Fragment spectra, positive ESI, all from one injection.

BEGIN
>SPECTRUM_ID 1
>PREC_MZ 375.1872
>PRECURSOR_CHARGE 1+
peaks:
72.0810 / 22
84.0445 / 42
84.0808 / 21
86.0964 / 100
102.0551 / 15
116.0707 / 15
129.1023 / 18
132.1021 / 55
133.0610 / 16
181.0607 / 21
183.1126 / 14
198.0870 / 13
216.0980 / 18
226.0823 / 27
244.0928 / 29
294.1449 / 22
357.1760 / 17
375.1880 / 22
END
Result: Tentatively Asn-Glu-Ile, CCC(C)C(NC(=O)C(CCC(=O)O)NC(=O)C(N)CC(N)=O)C(=O)O or a related isomer (C15H26N4O7, [M+H]+). (p = 0.52). RT = 49 s.
Structure candidates for C15H26N4O7 [M+H]+, most likely first: Asn-Glu-Ile, CCC(C)C(NC(=O)C(CCC(=O)O)NC(=O)C(N)CC(N)=O)C(=O)O, p=0.34; Asn-Glu-Leu, CC(C)CC(NC(=O)C(CCC(=O)O)NC(=O)C(N)CC(N)=O)C(=O)O, p=0.03; none of these, p=0.63
Assigned peaks: m/z 375.1880 precursor; m/z 357.1760 C15H25N4O6+ loss of H2O; m/z 294.1449 C14H20N3O4+ loss of CH7NO3; m/z 244.0928 C9H14N3O5+; m/z 226.0823 C9H12N3O4+; m/z 216.0980 C8H14N3O4+; m/z 198.0870 C8H12N3O3+; m/z 183.1126 C9H15N2O2+; m/z 181.0607 C8H9N2O3+; m/z 133.0610 C4H9N2O3+; m/z 132.1021 C6H14NO2+; m/z 129.1023 C6H13N2O+; m/z 116.0707 C5H10NO2+; m/z 102.0551 C4H8NO2+; m/z 86.0964 C5H12N+; m/z 84.0808 C5H10N+; m/z 84.0445 C4H6NO+; m/z 72.0810 C4H10N+

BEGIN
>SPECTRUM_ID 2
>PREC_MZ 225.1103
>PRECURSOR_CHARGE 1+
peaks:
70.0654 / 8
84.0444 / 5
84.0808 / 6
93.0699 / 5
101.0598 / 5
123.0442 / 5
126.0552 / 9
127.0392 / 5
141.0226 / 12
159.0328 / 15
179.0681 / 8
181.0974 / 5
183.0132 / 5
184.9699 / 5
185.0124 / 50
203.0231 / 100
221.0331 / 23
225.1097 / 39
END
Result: Best ion formula, uncertain: C10H18NaO4+. This ion alone may not settle the call. Much of the strong signal is not assigned to this ion. RT = 49 s

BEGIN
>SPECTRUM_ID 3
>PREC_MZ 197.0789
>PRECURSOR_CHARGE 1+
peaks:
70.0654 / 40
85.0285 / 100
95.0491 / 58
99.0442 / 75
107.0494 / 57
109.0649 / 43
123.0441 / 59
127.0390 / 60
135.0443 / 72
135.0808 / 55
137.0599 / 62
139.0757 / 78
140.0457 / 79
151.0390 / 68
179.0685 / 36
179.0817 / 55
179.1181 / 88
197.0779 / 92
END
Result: Possibly a dimer of the ion at 99.0442. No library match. Formula: undetermined. Neutral losses: H2O to 179.0685. Small ions: 140.0457 C5H6N3O2+, 127.0390 C6H7O3+, 123.0441 C7H7O2+, 99.0442 C5H7O2+, 95.0491 C6H7O+, 85.0285 C4H5O2+. RT = 50 s

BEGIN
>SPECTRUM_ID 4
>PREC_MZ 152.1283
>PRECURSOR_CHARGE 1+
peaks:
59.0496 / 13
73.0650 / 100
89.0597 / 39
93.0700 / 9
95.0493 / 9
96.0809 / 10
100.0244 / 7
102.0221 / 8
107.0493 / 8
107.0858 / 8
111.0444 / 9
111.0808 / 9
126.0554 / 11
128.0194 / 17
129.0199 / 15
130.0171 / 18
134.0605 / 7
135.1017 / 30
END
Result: [M+NH4]+ of C6H14O3; best candidate, uncertain: 2-(2-Ethoxyethoxy)ethanol, CCOCCOCCO. Likely class: Organooxygen compounds. (p = 0.69). RT = 50 s.
Structure candidates for C6H14O3 [M+NH4]+, most likely first: 2-(2-Ethoxyethoxy)ethanol, CCOCCOCCO, p=0.69; none of these, p=0.31
Assigned peaks: m/z 135.1017 C6H15O3+ loss of NH3; m/z 89.0597 C4H9O2+ loss of C2H9NO; m/z 73.0650 C4H9O+ loss of C2H9NO2; m/z 59.0496 C3H7O+ loss of C3H11NO2

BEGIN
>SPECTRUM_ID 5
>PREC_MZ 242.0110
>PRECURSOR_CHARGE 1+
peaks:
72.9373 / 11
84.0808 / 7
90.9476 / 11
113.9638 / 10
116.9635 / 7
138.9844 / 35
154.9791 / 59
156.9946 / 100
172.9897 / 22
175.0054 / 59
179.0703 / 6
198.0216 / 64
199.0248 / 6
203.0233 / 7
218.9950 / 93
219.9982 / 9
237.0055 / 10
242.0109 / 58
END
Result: Likely iron adduct ion: FeC8H12NO4+. (p = 0.91). RT = 51 s

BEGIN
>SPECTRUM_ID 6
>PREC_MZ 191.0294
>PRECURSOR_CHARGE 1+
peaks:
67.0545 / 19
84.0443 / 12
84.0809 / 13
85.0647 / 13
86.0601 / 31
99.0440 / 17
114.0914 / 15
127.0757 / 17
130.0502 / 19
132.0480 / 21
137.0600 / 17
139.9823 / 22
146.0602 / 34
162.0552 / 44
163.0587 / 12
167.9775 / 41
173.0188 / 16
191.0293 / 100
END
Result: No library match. Formula: undetermined. Neutral losses: H2O to 173.0188. RT = 51 s

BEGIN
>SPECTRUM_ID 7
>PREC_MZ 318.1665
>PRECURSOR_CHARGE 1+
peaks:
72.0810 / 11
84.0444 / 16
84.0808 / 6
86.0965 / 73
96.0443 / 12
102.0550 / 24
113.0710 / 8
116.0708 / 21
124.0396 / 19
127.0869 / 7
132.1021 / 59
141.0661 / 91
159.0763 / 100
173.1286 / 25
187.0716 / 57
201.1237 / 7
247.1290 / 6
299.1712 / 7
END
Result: Tentatively Gly-Glu-Leu, CC(C)CC(NC(=O)C(CCC(=O)O)NC(=O)CN)C(=O)O or a related isomer (C13H23N3O6, [M+H]+). Likely class: Carboxylic acids and derivatives. (p = 0.51). RT = 51 s.
Structure candidates for C13H23N3O6 [M+H]+, most likely first: Gly-Glu-Leu, CC(C)CC(NC(=O)C(CCC(=O)O)NC(=O)CN)C(=O)O, p=0.33; Gly-Glu-Ile, CCC(C)C(NC(=O)C(CCC(=O)O)NC(=O)CN)C(=O)O, p=0.09; none of these, p=0.58
Assigned peaks: m/z 247.1290 C10H19N2O5+ loss of C3H5NO; m/z 201.1237 C9H17N2O3+; m/z 187.0716 C7H11N2O4+; m/z 173.1286 C8H17N2O2+; m/z 159.0763 C6H11N2O3+; m/z 141.0661 C6H9N2O2+; m/z 132.1021 C6H14NO2+; m/z 127.0869 C6H11N2O+; m/z 124.0396 C6H6NO2+; m/z 116.0708 C5H10NO2+; m/z 113.0710 C5H9N2O+; m/z 102.0550 C4H8NO2+; m/z 96.0443 C5H6NO+; m/z 86.0965 C5H12N+; m/z 84.0808 C5H10N+; m/z 84.0444 C4H6NO+; m/z 72.0810 C4H10N+

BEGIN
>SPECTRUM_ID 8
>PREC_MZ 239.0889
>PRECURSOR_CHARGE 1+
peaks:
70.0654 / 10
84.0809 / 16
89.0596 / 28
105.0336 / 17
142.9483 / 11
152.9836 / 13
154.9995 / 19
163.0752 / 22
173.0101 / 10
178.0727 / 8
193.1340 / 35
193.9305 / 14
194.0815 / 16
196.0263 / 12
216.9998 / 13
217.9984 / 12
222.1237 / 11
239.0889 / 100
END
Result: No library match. Formula: undetermined. Small ions: 89.0596 C4H9O2+, 84.0809 C5H10N+, 70.0654 C4H8N+. Commonly read as 89.0596 (polyethylene glycol unit), 84.0809 (lysine or pipecolate immonium), 70.0654 (proline immonium), though other structures fit. RT = 52 s

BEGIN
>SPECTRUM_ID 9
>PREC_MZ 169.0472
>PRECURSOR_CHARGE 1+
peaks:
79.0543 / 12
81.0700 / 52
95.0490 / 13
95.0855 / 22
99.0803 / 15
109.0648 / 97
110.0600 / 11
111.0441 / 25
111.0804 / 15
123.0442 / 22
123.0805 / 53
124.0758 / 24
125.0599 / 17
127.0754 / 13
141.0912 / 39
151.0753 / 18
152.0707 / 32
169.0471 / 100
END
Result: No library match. Formula: undetermined. RT = 52 s

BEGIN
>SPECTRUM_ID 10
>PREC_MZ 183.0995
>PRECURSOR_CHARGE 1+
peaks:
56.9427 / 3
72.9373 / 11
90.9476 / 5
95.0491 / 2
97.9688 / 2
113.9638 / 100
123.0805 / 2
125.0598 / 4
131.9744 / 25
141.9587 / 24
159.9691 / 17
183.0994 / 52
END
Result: Reads as inorganic or metal-containing ion. (p = 0.80). RT = 52 s

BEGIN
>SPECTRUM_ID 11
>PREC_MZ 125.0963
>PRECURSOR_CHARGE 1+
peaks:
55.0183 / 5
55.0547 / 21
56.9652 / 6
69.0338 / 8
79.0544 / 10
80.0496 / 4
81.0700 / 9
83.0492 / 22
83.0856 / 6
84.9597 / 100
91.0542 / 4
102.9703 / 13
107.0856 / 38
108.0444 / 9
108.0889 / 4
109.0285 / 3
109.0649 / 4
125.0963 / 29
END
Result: Ion C8H13O+, likely [M+H]+ of C8H12O; structure open. Much of the strong signal is not assigned to this ion. RT = 53 s

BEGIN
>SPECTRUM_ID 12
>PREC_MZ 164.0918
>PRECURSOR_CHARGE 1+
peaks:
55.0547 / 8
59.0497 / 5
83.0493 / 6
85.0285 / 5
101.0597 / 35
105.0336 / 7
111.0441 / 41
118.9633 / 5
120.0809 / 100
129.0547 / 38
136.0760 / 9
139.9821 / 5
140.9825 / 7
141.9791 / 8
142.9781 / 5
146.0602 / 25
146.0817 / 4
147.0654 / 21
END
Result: Ion formula C6H14NO4+; adduct and structure open. (p = 1.00). RT = 53 s.
Assigned peaks: m/z 147.0654 C6H11O4+ loss of NH3; m/z 129.0547 C6H9O3+ loss of H2O + NH3; m/z 111.0441 C6H7O2+ loss of 2 H2O + NH3; m/z 101.0597 C5H9O2+ loss of CH5NO2; m/z 85.0285 C4H5O2+ loss of C2H9NO2; m/z 83.0493 C5H7O+ loss of CH7NO3; m/z 59.0497 C3H7O+; m/z 55.0547 C4H7+

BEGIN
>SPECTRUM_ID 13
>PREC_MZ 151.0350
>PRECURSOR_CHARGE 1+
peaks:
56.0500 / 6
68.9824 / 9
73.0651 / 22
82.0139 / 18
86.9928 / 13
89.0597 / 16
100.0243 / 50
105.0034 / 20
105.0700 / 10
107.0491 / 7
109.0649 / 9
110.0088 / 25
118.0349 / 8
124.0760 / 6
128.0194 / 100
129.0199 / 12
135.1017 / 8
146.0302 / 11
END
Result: Likely magnesium adduct ion: MgC5H7N2O2+. (p = 0.79). RT = 55 s

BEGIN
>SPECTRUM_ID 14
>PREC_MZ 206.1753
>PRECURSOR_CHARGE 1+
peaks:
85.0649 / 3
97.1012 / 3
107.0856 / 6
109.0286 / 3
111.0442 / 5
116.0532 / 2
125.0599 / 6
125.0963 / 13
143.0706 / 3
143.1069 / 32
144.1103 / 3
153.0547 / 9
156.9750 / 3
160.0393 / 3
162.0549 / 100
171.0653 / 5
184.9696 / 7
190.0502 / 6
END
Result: Ion C10H24NO3+, likely [M+NH4]+ of C10H20O3; structure open. Much of the strong signal is not assigned to this ion. RT = 55 s

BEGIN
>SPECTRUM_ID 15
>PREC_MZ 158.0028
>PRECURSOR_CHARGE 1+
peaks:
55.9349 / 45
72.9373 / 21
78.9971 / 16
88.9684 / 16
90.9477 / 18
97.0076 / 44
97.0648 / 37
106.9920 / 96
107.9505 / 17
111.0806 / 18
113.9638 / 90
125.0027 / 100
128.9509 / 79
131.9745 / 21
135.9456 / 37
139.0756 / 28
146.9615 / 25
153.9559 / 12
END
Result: Likely iron adduct ion: FeC5H10O2+. (p = 0.97). RT = 56 s

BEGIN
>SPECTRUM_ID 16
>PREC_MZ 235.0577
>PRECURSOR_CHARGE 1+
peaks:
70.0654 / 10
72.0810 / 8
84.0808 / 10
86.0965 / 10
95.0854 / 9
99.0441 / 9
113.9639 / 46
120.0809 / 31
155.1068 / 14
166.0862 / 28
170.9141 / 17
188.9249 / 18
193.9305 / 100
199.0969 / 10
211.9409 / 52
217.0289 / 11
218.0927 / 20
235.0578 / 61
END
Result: Reads as inorganic or metal-containing ion. A better scan would help confirm this. (p = 0.78). RT = 56 s

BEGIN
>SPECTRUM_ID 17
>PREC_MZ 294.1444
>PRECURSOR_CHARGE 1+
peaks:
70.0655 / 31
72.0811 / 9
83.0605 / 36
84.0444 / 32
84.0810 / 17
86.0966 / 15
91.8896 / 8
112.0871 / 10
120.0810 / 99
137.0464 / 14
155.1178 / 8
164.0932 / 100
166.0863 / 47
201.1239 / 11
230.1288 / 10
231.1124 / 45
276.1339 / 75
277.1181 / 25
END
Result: Ion formula C14H20N3O4+; adduct and structure open. Likely class: Carboxylic acids and derivatives. (p = 1.00). RT = 57 s.
Assigned peaks: m/z 277.1181 C14H17N2O4+ loss of NH3; m/z 276.1339 C14H18N3O3+ loss of H2O; m/z 231.1124 C13H15N2O2+ loss of CH5NO2; m/z 230.1288 C13H16N3O+ loss of CH2O2 + H2O; m/z 201.1239 C9H17N2O3+ loss of C5H3NO; m/z 166.0863 C9H12NO2+; m/z 155.1178 C8H15N2O+; m/z 137.0464 C7H7NO2+•; m/z 120.0810 C8H10N+; m/z 112.0871 C5H10N3+; m/z 86.0966 C5H12N+; m/z 84.0810 C5H10N+; m/z 84.0444 C4H6NO+; m/z 83.0605 C4H7N2+; m/z 72.0811 C4H10N+; m/z 70.0655 C4H8N+

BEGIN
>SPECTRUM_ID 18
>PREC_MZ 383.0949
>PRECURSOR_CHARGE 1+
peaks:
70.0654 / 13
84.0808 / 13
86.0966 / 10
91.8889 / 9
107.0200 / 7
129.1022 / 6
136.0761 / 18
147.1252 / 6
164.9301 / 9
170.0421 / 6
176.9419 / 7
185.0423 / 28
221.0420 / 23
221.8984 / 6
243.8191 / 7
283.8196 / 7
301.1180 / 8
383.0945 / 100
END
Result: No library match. Formula: undetermined. Neutral losses: C6H10O5 to 221.0420. Small ions: 136.0761 C8H10NO+, 129.1022 C6H13N2O+, 86.0966 C5H12N+, 84.0808 C5H10N+, 70.0654 C4H8N+. Commonly read as 136.0761 (tyrosine immonium), 86.0966 (leucine or isoleucine immonium), 84.0808 (lysine or pipecolate immonium), though other structures fit. RT = 58 s

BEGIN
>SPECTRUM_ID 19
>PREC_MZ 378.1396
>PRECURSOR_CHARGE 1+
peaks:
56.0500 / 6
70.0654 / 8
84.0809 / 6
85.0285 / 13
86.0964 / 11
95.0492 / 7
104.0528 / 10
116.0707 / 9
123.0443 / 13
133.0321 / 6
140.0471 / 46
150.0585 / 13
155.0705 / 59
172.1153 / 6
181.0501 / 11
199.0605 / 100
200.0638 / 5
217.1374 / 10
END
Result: Likely Glucosyringic acid, COc1cc(C(=O)O)cc(OC)c1OC1OC(CO)C(O)C(O)C1O or a close isomer (C15H20O10, [M+NH4]+). Likely class: Tannins. (p = 0.89). RT = 58 s.
Structure candidates for C15H20O10 [M+NH4]+, most likely first: Benzoic acid + 1O, 2MeO, O-Hex, COc1cc(C(=O)OC2OC(CO)C(O)C(O)C2O)cc(OC)c1O, p=0.16; Glucosyringic acid, COc1cc(C(=O)O)cc(OC)c1OC1OC(CO)C(O)C(O)C1O, p=0.09; none of these, p=0.75
Assigned peaks: m/z 199.0605 C9H11O5+; m/z 181.0501 C9H9O4+; m/z 155.0705 C8H11O3+; m/z 140.0471 C7H8O3+•; m/z 123.0443 C7H7O2+; m/z 95.0492 C6H7O+; m/z 85.0285 C4H5O2+

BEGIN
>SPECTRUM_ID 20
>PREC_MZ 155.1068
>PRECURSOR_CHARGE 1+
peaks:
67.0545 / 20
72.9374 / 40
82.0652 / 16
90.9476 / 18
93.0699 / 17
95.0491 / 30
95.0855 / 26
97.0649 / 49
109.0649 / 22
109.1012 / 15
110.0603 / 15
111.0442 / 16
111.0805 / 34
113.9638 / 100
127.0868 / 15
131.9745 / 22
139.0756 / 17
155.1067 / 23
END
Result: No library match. Formula: undetermined. Neutral losses: CH2O2 to 109.1012, C2H6O to 109.0649, C2H4O2 to 95.0855. Small ions: 139.0756 C8H11O2+, 127.0868 C6H11N2O+, 111.0805 C7H11O+, 111.0442 C6H7O2+, 110.0603 C6H8NO+, 109.1012 C8H13+, 109.0649 C7H9O+, 97.0649 C6H9O+, 95.0855 C7H11+, 95.0491 C6H7O+, 93.0699 C7H9+, 82.0652 C5H8N+, 67.0545 C5H7+. RT = 58 s

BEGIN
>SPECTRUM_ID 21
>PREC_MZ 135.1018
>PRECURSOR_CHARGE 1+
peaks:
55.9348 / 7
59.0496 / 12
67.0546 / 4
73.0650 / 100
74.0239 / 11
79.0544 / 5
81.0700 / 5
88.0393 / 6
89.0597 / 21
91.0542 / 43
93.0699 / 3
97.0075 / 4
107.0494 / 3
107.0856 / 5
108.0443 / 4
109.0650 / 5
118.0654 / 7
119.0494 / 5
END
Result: [M+H]+ of C6H14O3, probably 2-(2-Ethoxyethoxy)ethanol, CCOCCOCCO. Likely class: Organooxygen compounds. A better scan would help confirm this. (p = 0.78). RT = 59 s.
Structure candidates for C6H14O3 [M+H]+, most likely first: 2-(2-Ethoxyethoxy)ethanol, CCOCCOCCO, p=0.78; none of these, p=0.22
Assigned peaks: m/z 89.0597 C4H9O2+ loss of C2H6O; m/z 81.0700 C6H9+ loss of 3 H2O; m/z 73.0650 C4H9O+ from *CCOCC; m/z 59.0496 C3H7O+ loss of C3H8O2

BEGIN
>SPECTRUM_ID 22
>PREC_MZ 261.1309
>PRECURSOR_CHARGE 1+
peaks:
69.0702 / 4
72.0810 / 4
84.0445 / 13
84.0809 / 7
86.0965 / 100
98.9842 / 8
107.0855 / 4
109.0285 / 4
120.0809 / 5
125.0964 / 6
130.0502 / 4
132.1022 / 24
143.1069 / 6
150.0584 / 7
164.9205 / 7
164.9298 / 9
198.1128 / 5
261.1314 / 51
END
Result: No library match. Formula: undetermined. Small ions: 132.1022 C6H14NO2+, 125.0964 C8H13O+, 86.0965 C5H12N+, 84.0809 C5H10N+, 84.0445 C4H6NO+. Commonly read as 86.0965 (leucine or isoleucine immonium), though other structures fit. RT = 59 s

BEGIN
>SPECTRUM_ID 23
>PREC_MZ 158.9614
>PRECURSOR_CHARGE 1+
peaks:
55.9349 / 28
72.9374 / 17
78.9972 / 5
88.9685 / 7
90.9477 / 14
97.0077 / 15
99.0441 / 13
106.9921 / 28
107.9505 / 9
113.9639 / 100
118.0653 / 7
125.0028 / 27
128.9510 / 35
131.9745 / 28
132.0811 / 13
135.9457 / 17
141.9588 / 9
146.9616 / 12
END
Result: Reads as inorganic or metal-containing ion. (p = 0.80). RT = 59 s

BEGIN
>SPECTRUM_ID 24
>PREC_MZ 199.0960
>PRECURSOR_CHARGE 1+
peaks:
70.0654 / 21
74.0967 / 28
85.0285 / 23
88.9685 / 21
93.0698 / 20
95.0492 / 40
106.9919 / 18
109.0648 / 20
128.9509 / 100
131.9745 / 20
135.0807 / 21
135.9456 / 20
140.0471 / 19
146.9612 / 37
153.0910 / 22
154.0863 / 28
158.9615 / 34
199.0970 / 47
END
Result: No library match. Formula: undetermined. Neutral losses: CH2O2 to 153.0910, CH2O2 + H2O to 135.0807. Small ions: 154.0863 C8H12NO2+, 135.0807 C9H11O+, 109.0648 C7H9O+, 95.0492 C6H7O+, 93.0698 C7H9+, 85.0285 C4H5O2+, 70.0654 C4H8N+. Commonly read as 70.0654 (proline immonium), though other structures fit. RT = 61 s

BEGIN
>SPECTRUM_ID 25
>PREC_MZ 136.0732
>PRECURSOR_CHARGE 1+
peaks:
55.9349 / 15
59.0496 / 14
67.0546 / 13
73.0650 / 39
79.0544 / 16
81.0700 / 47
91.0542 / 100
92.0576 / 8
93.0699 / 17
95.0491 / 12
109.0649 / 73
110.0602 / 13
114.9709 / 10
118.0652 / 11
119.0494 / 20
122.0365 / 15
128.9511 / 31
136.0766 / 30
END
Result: Best ion formula, uncertain: C8H10NO+. (p = 0.85). RT = 61 s.
Assigned peaks: m/z 136.0766 precursor; m/z 119.0494 C8H7O+ loss of NH3; m/z 118.0652 C8H8N+ loss of H2O; m/z 110.0602 C6H8NO+ loss of C2H2; m/z 109.0649 C7H9O+ loss of HCN; m/z 95.0491 C6H7O+ loss of C2H3N; m/z 93.0699 C7H9+ loss of HNCO; m/z 91.0542 C7H7+ loss of CH3NO; m/z 81.0700 C6H9+ loss of C2HNO; m/z 79.0544 C6H7+ loss of C2H3NO; m/z 67.0546 C5H7+ loss of C3H3NO; m/z 59.0496 C3H7O+ loss of C5H3N
